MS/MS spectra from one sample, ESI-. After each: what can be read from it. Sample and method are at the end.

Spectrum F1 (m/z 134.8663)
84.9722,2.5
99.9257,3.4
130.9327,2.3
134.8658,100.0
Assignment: Likely inorganic or metal-containing ion. This scan alone may not settle the call. Retention 4.6 min. Collision energy 77.

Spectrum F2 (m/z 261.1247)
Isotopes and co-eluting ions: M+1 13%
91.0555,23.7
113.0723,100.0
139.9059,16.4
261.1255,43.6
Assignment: Likely formula C14H18N2O3 ([M-H]-, ion C14H17N2O3-). Retention 4.6 min. Collision energy 77.
Peaks: 91.0555 C7H7-; 113.0723 C5H9N2O-; 261.1255 C14H17N2O3- (precursor)
Structure candidates for C14H18N2O3 [M-H]-, most likely first: Prolylyphenylalanine, O=C(O)C(Cc1ccccc1)NC(=O)C1CCCN1 (14%); other (86%)

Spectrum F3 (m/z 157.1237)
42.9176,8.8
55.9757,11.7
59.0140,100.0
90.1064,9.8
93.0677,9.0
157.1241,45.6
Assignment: Likely formula C9H18O2 ([M-H]-, ion C9H17O2-). The spectrum may be mixed. Retention 4.6 min. Collision energy 77.
Peaks: 59.0140 C2H3O2- loss of C7H14; 157.1241 C9H17O2- (precursor)
Structure candidates for C9H18O2 [M-H]-, most likely first: Heptyl acetate, CCCCCCCOC(C)=O (34%); other (66%)

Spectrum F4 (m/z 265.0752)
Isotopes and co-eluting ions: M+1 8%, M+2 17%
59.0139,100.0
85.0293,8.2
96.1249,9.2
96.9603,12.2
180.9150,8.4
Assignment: Ion formula probably C10H17O6S-. Retention 4.6 min. Collision energy 77.
Peaks: 59.0139 C2H3O2-; 85.0293 C4H5O2-; 96.9603 HO4S-

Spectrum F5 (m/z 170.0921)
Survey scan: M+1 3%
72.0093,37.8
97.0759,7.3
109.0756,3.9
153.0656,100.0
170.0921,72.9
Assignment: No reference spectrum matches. Formula: undetermined. Losses from the precursor: NH3 to 153.0656. Retention 4.6 min. Collision energy 77.

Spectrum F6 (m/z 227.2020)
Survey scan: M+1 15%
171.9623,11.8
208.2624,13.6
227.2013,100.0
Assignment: Ion formula probably C14H27O2-. This scan alone may not settle the call. Retention 4.6 min. Collision energy 77.

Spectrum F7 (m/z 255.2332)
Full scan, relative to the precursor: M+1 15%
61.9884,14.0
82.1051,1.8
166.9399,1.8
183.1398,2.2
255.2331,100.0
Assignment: Ion formula C16H31O2-; adduct and structure open. Retention 4.6 min. Collision energy 77.

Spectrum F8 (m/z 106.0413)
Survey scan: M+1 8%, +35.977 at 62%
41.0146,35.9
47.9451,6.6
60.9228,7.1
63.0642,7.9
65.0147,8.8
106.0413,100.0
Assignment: Likely formula C5H5N3 ([M-H]-, ion C5H4N3-). Retention 4.6 min. Collision energy 77.
Peaks: 65.0147 C3HN2- loss of C2H3N; 106.0413 C5H4N3- (precursor)

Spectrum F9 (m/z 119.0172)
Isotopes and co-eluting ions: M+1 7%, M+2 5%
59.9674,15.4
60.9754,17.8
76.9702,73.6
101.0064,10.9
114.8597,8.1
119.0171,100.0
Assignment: Ion formula probably C4H7O2S-. Class: Sulfonyls. Retention 4.7 min. Collision energy 77.
Peaks: 60.9754 CHOS- loss of C3H6O; 76.9702 CHO2S- loss of C3H6; 101.0064 C4H5OS- loss of H2O; 119.0171 C4H7O2S- (precursor)

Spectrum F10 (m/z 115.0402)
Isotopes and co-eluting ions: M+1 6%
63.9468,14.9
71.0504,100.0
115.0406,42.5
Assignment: Likely formula C5H8O3 ([M-H]-, ion C5H7O3-). This scan alone may not settle the call. Retention 4.7 min. Collision energy 77.
Peaks: 71.0504 C4H7O- loss of CO2; 115.0406 C5H7O3- (precursor)
Structure candidates for C5H8O3 [M-H]-, most likely first: 4-hydroxypent-2-enoic acid, CC(O)C=CC(=O)O (12%); alpha-Ketoisovaleric acid, CC(C)C(=O)C(=O)O (7%); 3-hydroxypent-2-enoic acid, CCC(O)=CC(=O)O (7%); other (74%)

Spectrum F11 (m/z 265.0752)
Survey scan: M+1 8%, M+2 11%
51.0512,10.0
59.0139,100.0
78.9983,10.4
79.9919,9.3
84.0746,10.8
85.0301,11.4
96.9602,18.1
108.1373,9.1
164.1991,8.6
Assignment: Likely formula C10H18O6S ([M-H]-, ion C10H17O6S-). This scan alone may not settle the call. Retention 4.7 min. Collision energy 77.
Peaks: 59.0139 C2H3O2-; 85.0301 C4H5O2-; 96.9602 HO4S-

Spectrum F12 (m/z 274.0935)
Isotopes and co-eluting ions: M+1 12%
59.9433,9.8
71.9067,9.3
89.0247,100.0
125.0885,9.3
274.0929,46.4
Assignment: Likely formula C11H17NO7 ([M-H]-, ion C11H16NO7-). Retention 4.7 min. Collision energy 77.
Peaks: 89.0247 C3H5O3-; 274.0929 C11H16NO7- (precursor)
Structure candidates for C11H17NO7 [M-H]-, most likely first: CC(O)=NC1C2OCC(O2)C(O)C1OC(C)C(=O)O (48%); CC(=O)NC1C2COC(O2)C(O)C1OC(C)C(=O)O (5%); other (47%)

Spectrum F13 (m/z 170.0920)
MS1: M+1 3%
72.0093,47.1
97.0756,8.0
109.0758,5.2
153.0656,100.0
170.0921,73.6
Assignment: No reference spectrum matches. Formula: undetermined. Losses from the precursor: NH3 to 153.0656. Retention 4.7 min. Collision energy 77.

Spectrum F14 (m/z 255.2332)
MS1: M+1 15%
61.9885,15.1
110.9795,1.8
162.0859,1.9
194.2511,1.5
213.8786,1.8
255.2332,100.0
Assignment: Ion formula C16H31O2-; adduct and structure open. Retention 4.7 min. Collision energy 77.

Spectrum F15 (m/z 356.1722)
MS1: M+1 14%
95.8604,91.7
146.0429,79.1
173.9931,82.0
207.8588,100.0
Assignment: Ion formula probably C17H26NO7-. This scan alone may not settle the call. Much of the strong signal is not assigned to this ion. Retention 4.7 min. Collision energy 77.

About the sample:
Species: Escherichia coli
Acquired on: Thermo Orbitrap Exploris 240
Material: bacterial cell pellet
Time: 4 h
Strain: clinical isolate
Dose: 4x MIC
Title: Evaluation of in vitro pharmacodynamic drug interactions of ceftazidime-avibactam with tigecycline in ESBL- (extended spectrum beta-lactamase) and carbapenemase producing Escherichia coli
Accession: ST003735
